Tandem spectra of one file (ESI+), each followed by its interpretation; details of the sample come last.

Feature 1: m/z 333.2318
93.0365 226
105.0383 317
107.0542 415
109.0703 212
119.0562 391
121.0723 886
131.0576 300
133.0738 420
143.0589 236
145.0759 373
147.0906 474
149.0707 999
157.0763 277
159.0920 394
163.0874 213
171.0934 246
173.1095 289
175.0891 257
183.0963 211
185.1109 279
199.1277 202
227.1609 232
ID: By mass alone: 159.0920 C10H11N2+, 157.0763 C10H9N2+, 145.0759 C9H9N2+. Commonly read as 159.0920 (tryptophan immonium), though other structures fit. RT 6.3 min.

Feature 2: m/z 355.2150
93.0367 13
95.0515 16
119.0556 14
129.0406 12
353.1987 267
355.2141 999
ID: Tentative composition C23H28N2Na+. This scan alone may not settle the call. RT 6.3 min.

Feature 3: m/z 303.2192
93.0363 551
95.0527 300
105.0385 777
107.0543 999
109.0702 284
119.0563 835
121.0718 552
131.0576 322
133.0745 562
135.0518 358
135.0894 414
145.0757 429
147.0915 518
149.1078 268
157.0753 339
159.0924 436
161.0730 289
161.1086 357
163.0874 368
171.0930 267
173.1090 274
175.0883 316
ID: By mass alone: 149.1078 C9H13N2+, 147.0915 C9H11N2+, 145.0757 C9H9N2+. RT 6.3 min.

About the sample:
Source: Sarcophyton glaucum
Acquired on: maXis
Preparation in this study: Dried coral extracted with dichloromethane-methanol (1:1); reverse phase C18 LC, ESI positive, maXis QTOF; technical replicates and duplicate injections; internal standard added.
Sample metadata: material: soft coral crude extract; method: C18 reverse phase, ESI positive, maXis; setting: Short Drop-Off, outer slope; latitude and longitude as deposited: 7.26 N, 134.52 E; strain: S. glaucum clade F; extract: dichloromethane-methanol (1:1)
Study: Sarcophyton coral samples from Palau
